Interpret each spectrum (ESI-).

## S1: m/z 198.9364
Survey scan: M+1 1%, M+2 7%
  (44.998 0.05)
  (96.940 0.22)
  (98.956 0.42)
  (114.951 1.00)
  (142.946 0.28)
Reads as inorganic or metal-containing ion. (p = 0.80). Retention 6.7 min. Energy setting: 35.

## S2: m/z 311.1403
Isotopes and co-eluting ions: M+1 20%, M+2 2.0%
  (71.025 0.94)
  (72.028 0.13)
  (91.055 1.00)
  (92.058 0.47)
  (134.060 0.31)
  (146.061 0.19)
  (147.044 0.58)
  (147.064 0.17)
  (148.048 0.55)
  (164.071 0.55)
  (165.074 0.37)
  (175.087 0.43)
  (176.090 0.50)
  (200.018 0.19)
Tentatively Phe-Phe, NC(Cc1ccccc1)C(=O)NC(Cc1ccccc1)C(=O)O or a related isomer (C18H20N2O3, [M-H]-). Likely class: Carboxylic acids and derivatives. (p = 0.52). Retention 6.7 min. Energy setting: 35.
Ranked candidates for C18H20N2O3 [M-H]-: Phe-Phe, NC(Cc1ccccc1)C(=O)NC(Cc1ccccc1)C(=O)O (52%); not listed (48%)
Assigned peaks: 71.025 = C2H3N2O-; 91.055 = C7H7-; 134.060 = C8H8NO-; 146.061 = C9H8NO-; 147.044 = C9H7O2-; 164.071 = C9H10NO2-; 175.087 = C10H11N2O-

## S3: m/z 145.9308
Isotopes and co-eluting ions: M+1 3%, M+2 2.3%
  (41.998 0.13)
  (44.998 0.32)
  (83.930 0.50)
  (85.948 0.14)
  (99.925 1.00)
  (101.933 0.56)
Reads as inorganic or metal-containing ion. (p = 0.80). Retention 6.7 min. Energy setting: 35.

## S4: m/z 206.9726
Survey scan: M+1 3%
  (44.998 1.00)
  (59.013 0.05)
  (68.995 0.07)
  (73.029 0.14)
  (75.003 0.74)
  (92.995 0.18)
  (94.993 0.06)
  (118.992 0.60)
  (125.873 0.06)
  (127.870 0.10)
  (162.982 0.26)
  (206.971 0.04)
Precursor loses CO2 to 162.982. Retention 6.7 min. Energy setting: 35.

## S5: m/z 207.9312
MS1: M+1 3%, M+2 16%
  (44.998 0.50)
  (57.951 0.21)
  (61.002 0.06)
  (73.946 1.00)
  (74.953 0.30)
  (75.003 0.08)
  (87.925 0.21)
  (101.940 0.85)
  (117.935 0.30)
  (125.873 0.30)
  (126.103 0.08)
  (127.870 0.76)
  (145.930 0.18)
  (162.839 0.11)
Reads as inorganic or metal-containing ion. (p = 0.80). Retention 6.7 min. Energy setting: 35.

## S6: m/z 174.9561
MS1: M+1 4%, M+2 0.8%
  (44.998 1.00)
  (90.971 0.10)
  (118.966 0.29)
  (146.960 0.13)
Reads as inorganic or metal-containing ion. (p = 0.80). Retention 6.7 min. Energy setting: 35.

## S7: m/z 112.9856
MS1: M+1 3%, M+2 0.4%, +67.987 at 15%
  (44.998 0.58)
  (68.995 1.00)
[M-H]- of C2HF3O2, probably Trifluoroacetic acid, O=C(O)C(F)(F)F. Likely class: Carboxylic acids and derivatives. (p = 0.81). Retention 6.7 min. Energy setting: 35.
Ranked candidates for C2HF3O2 [M-H]-: Trifluoroacetic acid, O=C(O)C(F)(F)F (81%); not listed (19%)
Assigned peaks: 68.995 = CF3- (loss of CO2)

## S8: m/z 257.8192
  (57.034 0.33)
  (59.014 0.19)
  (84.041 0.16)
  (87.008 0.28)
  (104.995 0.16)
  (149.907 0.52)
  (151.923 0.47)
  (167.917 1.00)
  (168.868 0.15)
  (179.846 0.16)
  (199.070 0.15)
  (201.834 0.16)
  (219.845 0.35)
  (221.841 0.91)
Reads as inorganic or metal-containing ion. (p = 0.80). Retention 6.7 min. Energy setting: 35.

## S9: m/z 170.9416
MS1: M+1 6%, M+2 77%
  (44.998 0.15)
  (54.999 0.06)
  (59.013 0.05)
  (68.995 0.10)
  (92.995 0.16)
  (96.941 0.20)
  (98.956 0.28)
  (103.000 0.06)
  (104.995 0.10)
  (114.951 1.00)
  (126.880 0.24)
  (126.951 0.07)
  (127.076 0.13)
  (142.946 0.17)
Reads as inorganic or metal-containing ion. (p = 0.80). Retention 6.7 min. Energy setting: 35.

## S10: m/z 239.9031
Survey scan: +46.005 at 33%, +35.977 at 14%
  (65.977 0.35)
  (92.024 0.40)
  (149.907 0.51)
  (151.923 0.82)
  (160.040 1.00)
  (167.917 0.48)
Reads as inorganic or metal-containing ion. (p = 0.80). Retention 6.7 min. Energy setting: 35.

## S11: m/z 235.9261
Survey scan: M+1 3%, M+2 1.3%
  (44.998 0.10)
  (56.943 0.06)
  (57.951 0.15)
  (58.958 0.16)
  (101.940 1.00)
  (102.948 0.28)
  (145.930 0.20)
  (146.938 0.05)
Reads as inorganic or metal-containing ion. (p = 0.80). Retention 6.7 min. Energy setting: 35.

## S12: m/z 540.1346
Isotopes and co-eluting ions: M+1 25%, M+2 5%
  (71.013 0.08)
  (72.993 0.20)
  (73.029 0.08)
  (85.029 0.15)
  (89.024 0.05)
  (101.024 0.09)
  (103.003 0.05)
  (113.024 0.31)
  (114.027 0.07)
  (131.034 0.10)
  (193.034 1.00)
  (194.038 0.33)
Unknown. Retention 6.7 min. Energy setting: 35.

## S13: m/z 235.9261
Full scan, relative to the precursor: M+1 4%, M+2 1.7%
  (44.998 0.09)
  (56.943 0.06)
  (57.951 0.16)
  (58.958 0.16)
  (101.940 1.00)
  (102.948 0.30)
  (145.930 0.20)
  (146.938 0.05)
Reads as inorganic or metal-containing ion. (p = 0.80). Retention 6.7 min. Energy setting: 35.

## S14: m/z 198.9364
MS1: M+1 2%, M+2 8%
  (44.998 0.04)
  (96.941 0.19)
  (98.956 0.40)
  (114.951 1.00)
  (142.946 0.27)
Reads as inorganic or metal-containing ion. (p = 0.80). Retention 6.7 min. Energy setting: 35.

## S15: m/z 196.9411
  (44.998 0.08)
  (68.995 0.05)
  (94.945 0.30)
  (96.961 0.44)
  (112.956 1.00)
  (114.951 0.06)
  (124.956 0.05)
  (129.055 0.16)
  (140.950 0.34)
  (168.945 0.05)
Reads as inorganic or metal-containing ion. (p = 0.80). Retention 6.7 min. Energy setting: 35.

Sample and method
Organism or sample type: Homo sapiens
MS platform: Thermo Orbitrap Fusion Lumos Tribrid
Clinical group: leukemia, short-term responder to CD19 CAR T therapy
Method: reversed-phase negative
Time: day 28 after CAR T infusion
Material: bone marrow serum
Treatment: CD19 CAR T cell therapy
Sample metadata: sample source: Bone marrow serum
Title: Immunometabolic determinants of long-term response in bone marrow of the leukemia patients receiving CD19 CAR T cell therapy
